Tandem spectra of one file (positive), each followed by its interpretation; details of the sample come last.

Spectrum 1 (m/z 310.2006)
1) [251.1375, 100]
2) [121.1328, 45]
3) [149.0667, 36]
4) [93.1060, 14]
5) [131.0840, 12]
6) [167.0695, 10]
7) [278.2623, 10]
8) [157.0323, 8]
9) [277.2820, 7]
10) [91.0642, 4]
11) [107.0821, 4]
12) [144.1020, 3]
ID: Tentative composition C15H29NNaO4+. Another ion of the same compound would help confirm this. Some main peaks are unassigned, so the spectrum may be mixed. Retention time: 10.4 min.

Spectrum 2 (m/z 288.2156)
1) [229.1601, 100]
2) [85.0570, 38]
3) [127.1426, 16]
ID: Tentative composition C15H30NO4+. This scan alone may not settle the call. Some main peaks are unassigned, so the spectrum may be mixed. Retention time: 10.5 min.

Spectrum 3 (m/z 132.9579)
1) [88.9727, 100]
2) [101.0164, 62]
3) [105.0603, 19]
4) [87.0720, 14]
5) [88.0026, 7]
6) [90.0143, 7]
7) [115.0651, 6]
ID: Reads as inorganic or metal-containing ion. This scan alone may not settle the call. Confidence 0.69. Retention time: 9.0 min.

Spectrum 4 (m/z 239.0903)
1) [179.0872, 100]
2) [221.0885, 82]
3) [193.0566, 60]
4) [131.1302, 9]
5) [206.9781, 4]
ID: Tentative composition C12H15O5+. This scan alone may not settle the call. Some main peaks are unassigned, so the spectrum may be mixed. Retention time: 10.5 min.

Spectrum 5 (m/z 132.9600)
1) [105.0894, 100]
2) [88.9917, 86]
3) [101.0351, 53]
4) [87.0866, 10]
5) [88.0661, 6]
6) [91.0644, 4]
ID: Reads as inorganic or metal-containing ion. This scan alone may not settle the call. Confidence 0.78. Retention time: 10.6 min.

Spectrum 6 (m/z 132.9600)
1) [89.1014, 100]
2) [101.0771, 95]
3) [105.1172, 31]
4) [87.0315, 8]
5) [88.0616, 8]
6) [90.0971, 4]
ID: Reads as inorganic or metal-containing ion. This scan alone may not settle the call. Confidence 0.78. Retention time: 11.5 min.

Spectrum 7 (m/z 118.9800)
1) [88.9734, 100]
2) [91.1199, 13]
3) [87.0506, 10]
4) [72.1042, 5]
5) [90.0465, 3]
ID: Reads as inorganic or metal-containing ion. This scan alone may not settle the call. Confidence 0.78. Retention time: 10.4 min.

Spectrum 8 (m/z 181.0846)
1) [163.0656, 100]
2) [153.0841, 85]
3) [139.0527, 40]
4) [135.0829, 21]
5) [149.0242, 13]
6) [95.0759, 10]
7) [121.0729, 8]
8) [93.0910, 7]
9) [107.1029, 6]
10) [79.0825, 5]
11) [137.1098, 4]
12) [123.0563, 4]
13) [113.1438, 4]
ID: Tentative composition C10H13O3+. This scan alone may not settle the call. Some main peaks are unassigned, so the spectrum may be mixed. Retention time: 11.2 min.

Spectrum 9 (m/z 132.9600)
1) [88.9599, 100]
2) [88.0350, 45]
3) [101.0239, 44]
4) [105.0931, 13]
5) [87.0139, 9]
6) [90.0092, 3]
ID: Reads as inorganic or metal-containing ion. This scan alone may not settle the call. Confidence 0.78. Retention time: 9.6 min.

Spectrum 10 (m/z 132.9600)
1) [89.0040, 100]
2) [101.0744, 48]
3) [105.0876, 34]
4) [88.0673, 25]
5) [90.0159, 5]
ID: Reads as inorganic or metal-containing ion. This scan alone may not settle the call. Confidence 0.78. Retention time: 9.9 min.

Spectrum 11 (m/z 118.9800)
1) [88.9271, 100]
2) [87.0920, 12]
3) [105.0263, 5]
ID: Reads as inorganic or metal-containing ion. This scan alone may not settle the call. Confidence 0.77. Retention time: 11.0 min.

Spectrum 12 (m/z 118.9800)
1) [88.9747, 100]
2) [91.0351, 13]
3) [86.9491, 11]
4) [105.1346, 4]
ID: Reads as inorganic or metal-containing ion. This scan alone may not settle the call. Confidence 0.78. Retention time: 10.0 min.

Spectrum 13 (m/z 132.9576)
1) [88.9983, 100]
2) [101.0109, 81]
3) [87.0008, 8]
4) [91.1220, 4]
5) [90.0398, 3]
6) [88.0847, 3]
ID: Reads as inorganic or metal-containing ion. This scan alone may not settle the call. Confidence 0.76. Retention time: 11.6 min.

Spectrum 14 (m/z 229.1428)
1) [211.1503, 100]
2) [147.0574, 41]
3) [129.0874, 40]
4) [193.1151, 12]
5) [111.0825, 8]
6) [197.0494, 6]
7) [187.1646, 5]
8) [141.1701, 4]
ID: Ion formula C12H21O4+; adduct and structure open. This scan alone may not settle the call. Some main peaks are unassigned, so the spectrum may be mixed. Retention time: 9.2 min.

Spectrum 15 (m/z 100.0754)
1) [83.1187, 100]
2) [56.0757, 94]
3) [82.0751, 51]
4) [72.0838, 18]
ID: Tentative composition C5H10NO+. This scan alone may not settle the call. Some main peaks are unassigned, so the spectrum may be mixed. Retention time: 8.6 min.

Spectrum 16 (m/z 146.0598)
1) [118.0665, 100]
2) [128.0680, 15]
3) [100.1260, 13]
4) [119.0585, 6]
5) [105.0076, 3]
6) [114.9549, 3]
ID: Tentative composition C9H8NO+. This scan alone may not settle the call. Confidence 0.83. Retention time: 9.0 min.

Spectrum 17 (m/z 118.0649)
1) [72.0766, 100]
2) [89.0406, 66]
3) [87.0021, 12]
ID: Tentative composition C8H8N+. This scan alone may not settle the call. Some main peaks are unassigned, so the spectrum may be mixed. Retention time: 8.9 min.

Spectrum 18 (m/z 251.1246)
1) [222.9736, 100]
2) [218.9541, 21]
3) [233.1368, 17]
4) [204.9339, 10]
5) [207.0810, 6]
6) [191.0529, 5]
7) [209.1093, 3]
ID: Tentative composition C12H20NaO4+. Another ion of the same compound would help confirm this. Some main peaks are unassigned, so the spectrum may be mixed. Retention time: 9.1 min.

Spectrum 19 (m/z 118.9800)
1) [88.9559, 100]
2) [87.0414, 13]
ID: Reads as inorganic or metal-containing ion. This scan alone may not settle the call. Confidence 0.78. Retention time: 9.2 min.

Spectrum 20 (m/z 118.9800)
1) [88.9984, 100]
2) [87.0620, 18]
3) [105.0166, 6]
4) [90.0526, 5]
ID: Reads as inorganic or metal-containing ion. This scan alone may not settle the call. Confidence 0.78. Retention time: 11.5 min.

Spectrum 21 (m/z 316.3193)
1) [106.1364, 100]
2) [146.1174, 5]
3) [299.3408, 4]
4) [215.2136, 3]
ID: Tentative composition C19H42NO2+. This scan alone may not settle the call. Some main peaks are unassigned, so the spectrum may be mixed. Retention time: 11.3 min.

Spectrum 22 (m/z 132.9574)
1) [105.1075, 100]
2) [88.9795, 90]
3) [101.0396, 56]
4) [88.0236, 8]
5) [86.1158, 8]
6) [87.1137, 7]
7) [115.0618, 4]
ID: Reads as inorganic or metal-containing ion. This scan alone may not settle the call. Confidence 0.75. Retention time: 10.6 min.

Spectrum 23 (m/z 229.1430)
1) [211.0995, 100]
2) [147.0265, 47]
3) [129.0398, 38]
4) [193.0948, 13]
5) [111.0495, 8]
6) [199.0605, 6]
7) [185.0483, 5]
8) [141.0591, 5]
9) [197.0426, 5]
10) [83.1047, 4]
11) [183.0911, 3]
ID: Tentative composition C12H21O4+. This scan alone may not settle the call. Some main peaks are unassigned, so the spectrum may be mixed. Retention time: 8.4 min.

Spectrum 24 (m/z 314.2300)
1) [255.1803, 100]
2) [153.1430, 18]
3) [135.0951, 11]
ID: Tentative composition C17H32NO4+. This scan alone may not settle the call. Some main peaks are unassigned, so the spectrum may be mixed. Retention time: 10.8 min.

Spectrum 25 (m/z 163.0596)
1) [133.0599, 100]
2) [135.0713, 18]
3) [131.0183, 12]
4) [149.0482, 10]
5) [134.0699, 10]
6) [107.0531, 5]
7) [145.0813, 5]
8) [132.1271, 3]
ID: Tentative composition C6H11O5+. This scan alone may not settle the call. Some main peaks are unassigned, so the spectrum may be mixed. Retention time: 10.8 min.

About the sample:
Mass spectrometer: LTQ Orbitrap Velos (Thermo Scientific)
Preparation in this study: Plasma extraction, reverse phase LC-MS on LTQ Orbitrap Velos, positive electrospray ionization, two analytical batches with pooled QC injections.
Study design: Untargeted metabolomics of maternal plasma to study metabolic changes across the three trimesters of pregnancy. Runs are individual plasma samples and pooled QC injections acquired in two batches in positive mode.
Run type: pooled QC
Title: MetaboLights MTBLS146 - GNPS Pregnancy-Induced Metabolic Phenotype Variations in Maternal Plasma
